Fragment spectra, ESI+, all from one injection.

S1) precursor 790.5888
790.5894, int 1000 [precursor]
774.5707, int 28
773.5565, int 69 [C39H81O14+ (loss of NH3)]
271.2648, int 34
265.1627, int 22 [C12H25O6+]
221.1387, int 35 [C10H21O5+]
184.0726, int 38 [C9H12O4+•]
183.2096, int 20 [C13H27+]
177.1095, int 50
134.0865, int 19
133.0841, int 191
127.1483, int 19 [C9H19+]
89.0597, int 229 [C4H9O2+]
85.1015, int 34 [C6H13+]
Interpretation: Ion C39H84NO14+, likely [M+NH4]+ of C39H80O14; structure open. Likely class: Organooxygen compounds. Confidence 0.88. tR 413 s.
Structure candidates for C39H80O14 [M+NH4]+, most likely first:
- 37% CCCCCCCCCCCCCOCCOCCOCCOCCOCCOCCOCCOCCOCCOCCOCCOCCOCCO
- 6% CC(C)CCCCCCCCCCOCCOCCOCCOCCOCCOCCOCCOCCOCCOCCOCCOCCOCCO
- 57% none of these

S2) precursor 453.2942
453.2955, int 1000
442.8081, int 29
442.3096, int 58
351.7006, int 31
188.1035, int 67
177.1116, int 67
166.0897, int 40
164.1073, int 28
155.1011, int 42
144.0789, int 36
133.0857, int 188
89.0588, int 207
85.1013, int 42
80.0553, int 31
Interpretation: Small ions: 164.1073 C10H14NO+, 133.0857 C6H13O3+, 89.0588 C4H9O2+, 85.1013 C6H13+. Often a marker: 133.0857 (polyethylene glycol unit), 89.0588 (polyethylene glycol unit); isomers are possible. tR 411 s.

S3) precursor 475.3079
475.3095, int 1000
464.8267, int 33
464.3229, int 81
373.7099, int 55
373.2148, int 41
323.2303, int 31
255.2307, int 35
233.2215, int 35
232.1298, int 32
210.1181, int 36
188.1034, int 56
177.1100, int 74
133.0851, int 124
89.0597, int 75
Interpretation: Small ions: 89.0597 C4H9O2+. Often a marker: 89.0597 (polyethylene glycol unit); isomers are possible. tR 411 s.

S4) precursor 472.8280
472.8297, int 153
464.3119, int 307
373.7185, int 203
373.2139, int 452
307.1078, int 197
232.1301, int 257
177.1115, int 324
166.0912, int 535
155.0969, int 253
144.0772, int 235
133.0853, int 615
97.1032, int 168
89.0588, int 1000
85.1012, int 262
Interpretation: Small ions: 89.0588 C4H9O2+, 85.1012 C6H13+. Often a marker: 89.0588 (polyethylene glycol unit); isomers are possible. tR 410 s.

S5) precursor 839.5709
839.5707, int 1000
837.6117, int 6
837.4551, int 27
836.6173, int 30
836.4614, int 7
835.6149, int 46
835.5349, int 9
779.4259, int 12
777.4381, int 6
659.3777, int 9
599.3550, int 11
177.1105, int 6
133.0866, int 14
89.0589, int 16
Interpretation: Ion formula probably C41H84NaO15+. Another ion of the same compound would help confirm this. tR 413 s.

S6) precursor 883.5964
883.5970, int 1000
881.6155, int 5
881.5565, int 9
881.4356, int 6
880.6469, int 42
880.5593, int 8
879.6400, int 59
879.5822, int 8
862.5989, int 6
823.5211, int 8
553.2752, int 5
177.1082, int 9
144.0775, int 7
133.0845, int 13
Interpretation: Ion formula probably C43H88NaO16+. Another ion of the same compound would help confirm this. tR 412 s.

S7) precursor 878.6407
878.6445, int 1000 [precursor]
876.5436, int 65
875.5260, int 54
861.6138, int 66 [C43H89O16+ (loss of NH3)]
315.2892, int 40 [C19H39O3+]
313.2770, int 66 [C22H35N+•]
221.1423, int 40
183.2124, int 39
177.1127, int 174
161.1153, int 44
133.0850, int 394 [C6H13O3+]
89.0580, int 338
87.0413, int 57
85.0995, int 35
Interpretation: Ion formula probably C43H92NO16+. Confidence 0.65. tR 412 s.
Structure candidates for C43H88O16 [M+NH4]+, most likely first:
- 38% CCCCCCCCCCCCCOCCOCCOCCOCCOCCOCCOCCOCCOCCOCCOCCOCCOCCOCCOCCO
- 3% CC(C)CCCCCCCCCCOCCOCCOCCOCCOCCOCCOCCOCCOCCOCCOCCOCCOCCOCCOCCO
- 59% none of these

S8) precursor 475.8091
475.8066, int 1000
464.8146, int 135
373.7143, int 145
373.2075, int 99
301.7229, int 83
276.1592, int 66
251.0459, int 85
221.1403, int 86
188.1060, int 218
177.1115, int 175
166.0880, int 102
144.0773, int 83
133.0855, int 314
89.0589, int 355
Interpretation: Small ions: 89.0589 C4H9O2+. Often a marker: 89.0589 (polyethylene glycol unit); isomers are possible. tR 411 s.

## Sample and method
Organism or sample type: Homo sapiens
Instrument: maXis impact HD
Extract: 90% ethanol-water
Method: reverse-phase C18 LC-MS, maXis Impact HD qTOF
Material: stool (fecal swab)
Title: American Gut Phase 1 - Metabolomics
Keywords: human, stool, fecal, metabolome
